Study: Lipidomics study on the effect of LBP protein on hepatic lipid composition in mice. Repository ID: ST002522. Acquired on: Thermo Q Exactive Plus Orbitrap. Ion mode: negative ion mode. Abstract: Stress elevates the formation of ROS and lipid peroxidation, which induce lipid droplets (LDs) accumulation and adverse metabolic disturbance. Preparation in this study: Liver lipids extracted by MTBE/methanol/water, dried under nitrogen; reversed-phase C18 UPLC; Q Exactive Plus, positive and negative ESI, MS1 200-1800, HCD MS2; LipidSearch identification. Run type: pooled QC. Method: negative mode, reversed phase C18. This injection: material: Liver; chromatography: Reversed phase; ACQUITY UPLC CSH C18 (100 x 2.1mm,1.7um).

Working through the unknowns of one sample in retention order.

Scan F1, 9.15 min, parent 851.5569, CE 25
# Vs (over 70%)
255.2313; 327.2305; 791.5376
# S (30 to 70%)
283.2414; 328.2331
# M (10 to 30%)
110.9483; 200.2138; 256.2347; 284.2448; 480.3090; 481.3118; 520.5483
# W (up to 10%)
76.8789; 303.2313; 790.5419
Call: [M+HCOO]- of PC 38:6, C46H80NO8P. What was isolated is the M+1 isotope of that ion. Estimated probability 0.92.

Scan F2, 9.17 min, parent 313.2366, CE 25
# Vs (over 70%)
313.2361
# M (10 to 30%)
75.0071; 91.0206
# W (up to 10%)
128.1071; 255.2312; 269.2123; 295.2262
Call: Ion formula probably C18H33O4-. A better scan would help confirm this.

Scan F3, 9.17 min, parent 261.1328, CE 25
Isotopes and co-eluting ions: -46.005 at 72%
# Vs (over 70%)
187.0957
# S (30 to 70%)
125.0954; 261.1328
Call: The ion is C12H21O6-. Likely class: Hydroxy acids and derivatives. Estimated probability 1.00.
Peak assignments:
- 125.0954 = C8H13O-
- 187.0957 = C9H15O4- (loss of C3H6O2)
- 261.1328 = precursor

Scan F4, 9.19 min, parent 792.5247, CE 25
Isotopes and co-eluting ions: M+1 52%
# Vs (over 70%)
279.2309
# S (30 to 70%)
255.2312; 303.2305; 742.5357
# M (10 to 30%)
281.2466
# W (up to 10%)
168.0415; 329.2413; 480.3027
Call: Tentatively the lipid PC 34:2 (C42H80NO8P, [M+Cl]-). Estimated probability 0.52.
Peak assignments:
- 255.2312 = C16H31O2-
- 279.2309 = C18H31O2-
- 281.2466 = C18H33O2-
- 303.2305 = C20H31O2-

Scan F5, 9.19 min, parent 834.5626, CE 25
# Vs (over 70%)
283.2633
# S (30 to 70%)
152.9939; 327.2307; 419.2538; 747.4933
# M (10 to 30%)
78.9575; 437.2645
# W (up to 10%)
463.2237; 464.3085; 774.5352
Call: C47H81NO9P-; most likely C47H82NO9P as [M-H]-. No structure assigned. Estimated probability 0.95. The spectrum may be mixed.
Possible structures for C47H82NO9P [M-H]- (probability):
- CCCCCC=CCC=CCC=CCC=CCC=CCCC(=O)OC(COC(=O)CCCCCCCCCCCCCCCCC)COP(=O)(O)OCC(N)C(C)=O 48%
- other 52%
Peak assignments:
- 78.9575 = O3P-
- 152.9939 = C3H6O5P-
- 327.2307 = C22H31O2-
- 419.2538 = C21H40O6P-
- 437.2645 = C21H42O7P-

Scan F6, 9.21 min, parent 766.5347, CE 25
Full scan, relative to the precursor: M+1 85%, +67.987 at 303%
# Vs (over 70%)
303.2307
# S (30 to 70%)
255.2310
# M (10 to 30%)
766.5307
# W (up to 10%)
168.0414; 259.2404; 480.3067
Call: Tentatively CCC=CCC=CCC=CCC=CCCCCCCC(=O)OCC(COP(=O)(O)OCCN(C)C)OC(=O)CCCCCCCCCCCCCCC or a related isomer (C43H78NO8P, [M-H]-). Likely class: Glycerophospholipids. Estimated probability 0.53.
Possible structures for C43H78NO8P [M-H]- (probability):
- CCCCCC=CCC=CCC=CCC=CCCCC(=O)OC(COC(=O)CCCCCCCCCCCCCCC)COP(=O)(O)OCCN(C)C 17%
- CCC=CCC=CCC=CCC=CCCCCCCC(=O)OCC(COP(=O)(O)OCCN(C)C)OC(=O)CCCCCCCCCCCCCCC 6%
- other 77%
Peak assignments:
- 168.0414 = C4H11NO4P-
- 255.2310 = C16H31O2-
- 259.2404 = C19H31-
- 303.2307 = C20H31O2-
- 480.3067 = C23H47NO7P-
- 766.5307 = precursor

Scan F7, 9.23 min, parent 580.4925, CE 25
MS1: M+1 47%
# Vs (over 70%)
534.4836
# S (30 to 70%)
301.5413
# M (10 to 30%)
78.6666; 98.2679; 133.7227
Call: Probably Cer 34:2;O2, C34H65NO3, as [M+HCOO]-. A better scan would help confirm this. Estimated probability 0.78.
Peak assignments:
- 534.4836 = C34H64NO3- (loss of CH2O2)

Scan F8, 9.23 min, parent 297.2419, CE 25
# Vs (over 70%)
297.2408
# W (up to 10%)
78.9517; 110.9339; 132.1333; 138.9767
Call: The ion is C18H33O3-.

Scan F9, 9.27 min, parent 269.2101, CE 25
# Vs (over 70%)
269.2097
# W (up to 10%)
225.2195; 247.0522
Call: The ion is C16H29O3-. A better scan would help confirm this.

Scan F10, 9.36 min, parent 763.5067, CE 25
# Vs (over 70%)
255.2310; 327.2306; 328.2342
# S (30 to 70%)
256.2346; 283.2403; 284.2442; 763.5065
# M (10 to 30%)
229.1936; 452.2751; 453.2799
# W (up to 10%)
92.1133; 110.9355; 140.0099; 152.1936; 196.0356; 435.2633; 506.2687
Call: Probably PE 38:6, C43H74NO8P, as [M-H]-. What was isolated is the M+1 isotope of that ion. Estimated probability 0.84.

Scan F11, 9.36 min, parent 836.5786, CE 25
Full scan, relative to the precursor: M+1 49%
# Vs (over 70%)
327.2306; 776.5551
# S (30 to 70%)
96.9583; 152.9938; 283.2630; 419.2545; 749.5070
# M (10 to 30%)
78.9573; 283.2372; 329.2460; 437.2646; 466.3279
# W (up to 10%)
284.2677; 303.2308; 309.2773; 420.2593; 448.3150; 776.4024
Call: Tentatively the lipid PC O-38:6 (C46H82NO7P, [M+HCOO]-). Estimated probability 0.63.
Peak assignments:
- 152.9938 = C3H6O5P-
- 283.2630 = C18H35O2-
- 303.2308 = C20H31O2-
- 309.2773 = C20H37O2-
- 327.2306 = C22H31O2-
- 329.2460 = C22H33O2-
- 419.2545 = C21H40O6P-
- 437.2646 = C21H42O7P-
- 448.3150 = C23H47NO5P-
- 749.5070 = C43H74O8P- (loss of C4H9NO)
- 776.5551 = C45H79NO7P- (loss of C2H4O2)

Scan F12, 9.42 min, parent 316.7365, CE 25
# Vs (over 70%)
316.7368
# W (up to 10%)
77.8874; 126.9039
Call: Likely inorganic or metal-containing ion. A better scan would help confirm this. Estimated probability 0.78.

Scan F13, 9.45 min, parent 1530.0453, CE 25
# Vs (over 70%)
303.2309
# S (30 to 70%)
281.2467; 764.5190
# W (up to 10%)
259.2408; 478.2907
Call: The ion is C86H151N2O16P2-. Likely class: Glycerophospholipids. This ion alone may not settle the call. Estimated probability 0.98.
Peak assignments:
- 259.2408 = C19H31-
- 281.2467 = C18H33O2-
- 303.2309 = C20H31O2-
- 478.2907 = C23H45NO7P-

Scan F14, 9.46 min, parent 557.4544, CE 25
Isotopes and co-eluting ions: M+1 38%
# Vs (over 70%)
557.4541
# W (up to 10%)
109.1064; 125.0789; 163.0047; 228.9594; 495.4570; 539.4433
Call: Ion formula probably C36H61O4-.

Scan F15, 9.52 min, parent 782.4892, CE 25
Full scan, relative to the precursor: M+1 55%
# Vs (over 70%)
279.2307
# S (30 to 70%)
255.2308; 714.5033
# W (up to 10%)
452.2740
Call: Tentatively the lipid PE 34:2 (C39H74NO8P, [M-H+HCOONa]-). This ion alone may not settle the call. Estimated probability 0.54.
Peak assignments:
- 255.2308 = C16H31O2-
- 279.2307 = C18H31O2-
- 452.2740 = C21H43NO7P-
- 714.5033 = C39H73NO8P- (loss of CHNaO2)

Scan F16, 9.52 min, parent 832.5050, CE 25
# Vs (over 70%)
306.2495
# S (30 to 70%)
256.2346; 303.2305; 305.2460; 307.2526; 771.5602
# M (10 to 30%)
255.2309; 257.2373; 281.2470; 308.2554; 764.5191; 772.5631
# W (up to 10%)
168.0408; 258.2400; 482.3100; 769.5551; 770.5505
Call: The ion is C44H76NNaO10P-. This ion alone may not settle the call. The spectrum may be mixed.

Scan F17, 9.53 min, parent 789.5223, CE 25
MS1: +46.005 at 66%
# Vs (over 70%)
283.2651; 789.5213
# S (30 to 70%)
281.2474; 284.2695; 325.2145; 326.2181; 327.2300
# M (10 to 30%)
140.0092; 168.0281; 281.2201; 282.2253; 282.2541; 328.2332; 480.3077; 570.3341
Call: Ion formula probably C45H75NO8P-. What was isolated is the M+1 isotope of that ion.

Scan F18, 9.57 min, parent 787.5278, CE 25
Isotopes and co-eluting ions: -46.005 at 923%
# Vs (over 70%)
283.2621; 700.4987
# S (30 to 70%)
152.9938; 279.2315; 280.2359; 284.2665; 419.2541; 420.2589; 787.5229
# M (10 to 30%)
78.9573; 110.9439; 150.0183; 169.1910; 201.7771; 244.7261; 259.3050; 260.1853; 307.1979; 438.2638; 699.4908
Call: Ion formula probably C42H77NO10P-. What was isolated is the M+1 isotope of that ion. Estimated probability 0.87.

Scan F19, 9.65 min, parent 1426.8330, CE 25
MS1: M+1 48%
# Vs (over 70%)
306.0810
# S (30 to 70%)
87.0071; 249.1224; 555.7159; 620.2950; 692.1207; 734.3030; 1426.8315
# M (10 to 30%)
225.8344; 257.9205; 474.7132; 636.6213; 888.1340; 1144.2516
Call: Ion formula probably C69H124N3O27-. A better scan would help confirm this. Much of the strong signal is not assigned to this ion.
